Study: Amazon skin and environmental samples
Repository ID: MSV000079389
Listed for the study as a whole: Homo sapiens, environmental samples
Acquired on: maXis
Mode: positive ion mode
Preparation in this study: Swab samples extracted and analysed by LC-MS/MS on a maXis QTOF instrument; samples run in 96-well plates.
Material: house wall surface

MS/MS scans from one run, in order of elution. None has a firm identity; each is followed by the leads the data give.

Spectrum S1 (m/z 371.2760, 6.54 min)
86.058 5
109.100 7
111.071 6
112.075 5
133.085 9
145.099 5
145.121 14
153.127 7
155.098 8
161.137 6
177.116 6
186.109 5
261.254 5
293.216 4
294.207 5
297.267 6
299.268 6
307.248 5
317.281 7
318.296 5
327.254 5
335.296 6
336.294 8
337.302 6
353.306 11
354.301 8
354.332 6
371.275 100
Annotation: Ion formula probably C19H40NaO5+. This ion alone may not settle the call.

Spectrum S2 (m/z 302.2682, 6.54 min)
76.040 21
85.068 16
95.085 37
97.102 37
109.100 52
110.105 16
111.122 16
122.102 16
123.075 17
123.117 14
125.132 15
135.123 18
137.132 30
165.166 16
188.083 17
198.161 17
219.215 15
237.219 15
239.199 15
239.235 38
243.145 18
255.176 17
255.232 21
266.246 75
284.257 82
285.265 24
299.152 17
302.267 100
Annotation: Ion formula probably C17H36NO3+.

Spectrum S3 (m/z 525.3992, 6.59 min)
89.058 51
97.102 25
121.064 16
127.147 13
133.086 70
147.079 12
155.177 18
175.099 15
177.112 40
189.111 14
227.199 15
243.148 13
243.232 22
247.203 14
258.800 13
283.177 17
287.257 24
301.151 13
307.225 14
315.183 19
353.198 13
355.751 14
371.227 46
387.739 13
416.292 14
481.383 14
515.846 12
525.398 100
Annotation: Ion formula probably C27H57O9+.

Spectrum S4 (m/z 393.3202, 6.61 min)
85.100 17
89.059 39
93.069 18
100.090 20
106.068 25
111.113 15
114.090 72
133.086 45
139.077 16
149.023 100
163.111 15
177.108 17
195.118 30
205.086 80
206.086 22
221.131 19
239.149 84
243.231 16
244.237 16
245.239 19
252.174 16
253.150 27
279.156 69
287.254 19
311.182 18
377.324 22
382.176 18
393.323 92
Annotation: Ion formula C21H45O6+; adduct and structure open. A better scan would help confirm this.

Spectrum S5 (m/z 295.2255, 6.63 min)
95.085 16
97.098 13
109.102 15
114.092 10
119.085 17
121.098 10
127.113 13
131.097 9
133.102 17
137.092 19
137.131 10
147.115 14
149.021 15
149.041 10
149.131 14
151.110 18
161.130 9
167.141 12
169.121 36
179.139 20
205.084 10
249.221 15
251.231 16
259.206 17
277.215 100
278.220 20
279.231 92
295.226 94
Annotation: Ion formula probably C18H31O3+.

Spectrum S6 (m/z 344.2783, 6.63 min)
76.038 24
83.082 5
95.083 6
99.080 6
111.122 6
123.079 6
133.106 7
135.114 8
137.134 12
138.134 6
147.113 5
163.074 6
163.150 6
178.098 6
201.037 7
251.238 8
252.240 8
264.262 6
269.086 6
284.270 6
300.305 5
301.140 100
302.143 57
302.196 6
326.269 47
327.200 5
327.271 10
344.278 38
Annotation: Ion formula probably C19H38NO4+. A better scan would help confirm this. Much of the strong signal is not assigned to this ion.

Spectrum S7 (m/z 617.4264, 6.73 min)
87.045 4 C4H7O2+
89.059 27
121.064 13 C8H9O+
131.069 5 C6H11O3+
133.086 50 C6H13O3+
147.079 11
165.091 9 C10H13O2+
175.097 4 C8H15O4+
177.112 22 C8H17O4+
191.107 5 C12H15O2+
209.118 5 C12H17O3+
221.137 9
247.204 45 C17H27O+
248.205 8
253.146 6
265.163 10 C12H25O6+
279.158 5 C16H23O4+
283.176 4 C12H27O7+
291.231 36 C19H31O2+
292.234 11
319.222 12
335.257 6 C21H35O3+
353.220 5
385.215 6
491.284 12 C24H43O10+
492.290 5
573.397 6 C31H57O9+ (loss of C2H4O)
617.426 100 precursor
Annotation: [M+H]+ of C33H60O10; probably Nonoxynol-9, CCCCCCCCCc1ccc(OCCOCCOCCOCCOCCOCCOCCOCCOCCO)cc1 or a near isomer. Confidence 0.87.
Ranked candidates for C33H60O10 [M+H]+: 0.37 Nonoxynol-9, CCCCCCCCCc1ccc(OCCOCCOCCOCCOCCOCCOCCOCCOCCO)cc1; 0.13 CCC(C)CC(C)(CC)c1ccc(OCCOCCOCCOCCOCCOCCOCCOCCOCCO)cc1; 0.09 CCC(C)CCC(CC)c1ccc(OCCOCCOCCOCCOCCOCCOCCOCCOCCO)cc1; 0.06 CCCCCCC(C)(C)c1ccc(OCCOCCOCCOCCOCCOCCOCCOCCOCCO)cc1; 0.35 other

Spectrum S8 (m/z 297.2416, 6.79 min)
91.053 13 C7H7+
93.069 12
95.085 18 C7H11+
97.101 22 C7H13+
107.086 19 C8H11+
109.100 20 C8H13+
111.115 13
121.100 33 C9H13+
123.114 14
125.131 12 C9H17+
135.118 35 C10H15+
137.133 13 C10H17+
139.075 15 C8H11O2+
149.129 13
151.148 14 C11H19+
153.127 29 C10H17O+
163.113 12
167.142 18
183.138 26 C11H19O2+
233.226 75 C17H29+ (loss of CH2O2 + H2O)
234.233 16
239.239 16
243.211 20 C18H27+ (loss of 3 H2O)
261.223 29 C18H29O+ (loss of 2 H2O)
262.225 18
279.231 100 C18H31O2+ (loss of H2O)
280.231 17
297.239 23 precursor
Annotation: Likely formula C18H32O3 ([M+H]+, ion C18H33O3+). Confidence 0.78.

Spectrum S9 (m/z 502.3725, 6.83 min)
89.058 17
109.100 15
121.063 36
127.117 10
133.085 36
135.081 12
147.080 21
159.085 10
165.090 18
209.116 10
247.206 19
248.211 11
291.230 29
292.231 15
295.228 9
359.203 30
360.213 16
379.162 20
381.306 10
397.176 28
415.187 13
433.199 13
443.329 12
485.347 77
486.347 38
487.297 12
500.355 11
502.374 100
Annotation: Ion formula probably C27H52NO7+. A better scan would help confirm this.

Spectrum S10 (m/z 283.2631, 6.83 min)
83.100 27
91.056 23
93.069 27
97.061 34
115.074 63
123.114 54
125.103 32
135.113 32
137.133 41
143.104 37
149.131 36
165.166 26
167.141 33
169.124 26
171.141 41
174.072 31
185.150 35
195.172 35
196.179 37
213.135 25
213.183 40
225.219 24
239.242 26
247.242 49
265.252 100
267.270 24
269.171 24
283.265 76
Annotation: Ion formula C18H35O2+; adduct and structure open. Much of the strong signal is not assigned to this ion.

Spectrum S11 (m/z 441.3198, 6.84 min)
89.059 17
93.073 13
121.065 41 C8H9O+
122.108 10
133.087 35
151.116 9
165.091 29 C10H13O2+
185.130 13
187.148 12 C14H19+
191.108 9 C12H15O2+
201.163 9 C15H21+
205.199 15
207.138 9 C13H19O2+
209.117 19 C12H17O3+
217.131 9
244.178 9
291.233 23 C19H31O2+
315.180 100 C16H27O6+
316.187 15
317.175 18
335.256 10 C21H35O3+
351.254 9 C21H35O4+ (loss of C4H10O2)
404.319 9
409.271 9
423.334 12
425.334 19
439.343 21
441.321 49 precursor
Annotation: Likely formula C25H44O6 ([M+H]+, ion C25H45O6+). A better scan would help confirm this. Confidence 0.83.
Ranked candidates for C25H44O6 [M+H]+: 0.19 CCCCCCC(C)(C)c1ccc(OCCOCCOCCOCCOCCO)cc1; 0.18 CCCCCCCCCc1ccc(OCCOCCOCCOCCOCCO)cc1; 0.63 other

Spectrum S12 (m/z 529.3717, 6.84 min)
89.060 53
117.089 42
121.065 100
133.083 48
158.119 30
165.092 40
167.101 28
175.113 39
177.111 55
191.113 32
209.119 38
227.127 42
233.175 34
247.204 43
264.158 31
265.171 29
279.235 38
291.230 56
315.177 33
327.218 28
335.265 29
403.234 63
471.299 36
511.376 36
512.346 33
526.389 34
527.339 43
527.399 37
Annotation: Ion formula probably C29H53O8+. A better scan would help confirm this.

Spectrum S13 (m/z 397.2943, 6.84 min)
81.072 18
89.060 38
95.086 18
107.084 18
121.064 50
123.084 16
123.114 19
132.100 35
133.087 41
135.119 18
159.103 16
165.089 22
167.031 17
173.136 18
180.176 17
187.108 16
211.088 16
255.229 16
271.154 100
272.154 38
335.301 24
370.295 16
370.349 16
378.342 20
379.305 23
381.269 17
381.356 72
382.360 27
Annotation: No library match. No formula scored well. Low-mass fragments fit 133.087 C6H13O3+, 95.086 C7H11+, 89.060 C4H9O2+. Often a marker: 133.087 (polyethylene glycol unit), 89.060 (polyethylene glycol unit); isomers are possible.

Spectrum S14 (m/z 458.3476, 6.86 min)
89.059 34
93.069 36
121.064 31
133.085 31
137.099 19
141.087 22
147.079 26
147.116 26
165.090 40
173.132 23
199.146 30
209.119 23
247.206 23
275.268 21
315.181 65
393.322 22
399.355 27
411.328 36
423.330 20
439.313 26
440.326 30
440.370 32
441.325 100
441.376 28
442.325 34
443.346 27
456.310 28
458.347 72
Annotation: Ion formula probably C25H48NO6+. A better scan would help confirm this.

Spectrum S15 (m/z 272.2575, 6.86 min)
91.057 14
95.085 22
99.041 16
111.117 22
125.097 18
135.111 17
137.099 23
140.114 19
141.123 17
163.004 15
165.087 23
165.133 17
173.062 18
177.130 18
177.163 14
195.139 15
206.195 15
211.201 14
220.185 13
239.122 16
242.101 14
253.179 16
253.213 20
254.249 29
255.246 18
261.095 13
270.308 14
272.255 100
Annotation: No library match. No formula scored well. Low-mass fragments fit 111.117 C8H15+.

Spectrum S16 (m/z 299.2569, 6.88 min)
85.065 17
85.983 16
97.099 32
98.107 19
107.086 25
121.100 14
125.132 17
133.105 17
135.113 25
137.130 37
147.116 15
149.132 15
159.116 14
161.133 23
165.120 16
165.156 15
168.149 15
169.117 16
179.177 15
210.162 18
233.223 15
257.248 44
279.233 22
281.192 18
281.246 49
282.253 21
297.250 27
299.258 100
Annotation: Ion formula probably C18H35O3+.

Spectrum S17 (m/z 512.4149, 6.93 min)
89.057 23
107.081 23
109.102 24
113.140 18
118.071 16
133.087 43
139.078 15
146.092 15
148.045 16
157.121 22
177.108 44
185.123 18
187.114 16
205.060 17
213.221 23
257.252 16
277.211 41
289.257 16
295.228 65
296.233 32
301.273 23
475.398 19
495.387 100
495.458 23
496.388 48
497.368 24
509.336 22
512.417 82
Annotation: Ion formula probably C26H58NO8+. A better scan would help confirm this. Much of the strong signal is not assigned to this ion.

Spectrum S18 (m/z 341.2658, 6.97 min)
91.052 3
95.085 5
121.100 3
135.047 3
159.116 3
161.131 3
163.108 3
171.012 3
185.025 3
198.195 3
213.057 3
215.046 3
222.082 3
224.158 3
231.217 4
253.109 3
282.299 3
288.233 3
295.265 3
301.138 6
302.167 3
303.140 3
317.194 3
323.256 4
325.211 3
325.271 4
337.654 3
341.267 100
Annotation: Ion formula C18H38NaO4+; adduct and structure open. This ion alone may not settle the call.

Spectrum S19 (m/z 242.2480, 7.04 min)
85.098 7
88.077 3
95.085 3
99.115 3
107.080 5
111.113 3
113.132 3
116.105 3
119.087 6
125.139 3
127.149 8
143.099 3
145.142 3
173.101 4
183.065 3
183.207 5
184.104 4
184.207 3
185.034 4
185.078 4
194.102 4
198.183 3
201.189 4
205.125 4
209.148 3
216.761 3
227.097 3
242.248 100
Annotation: Likely formula C15H31NO ([M+H]+, ion C15H32NO+).
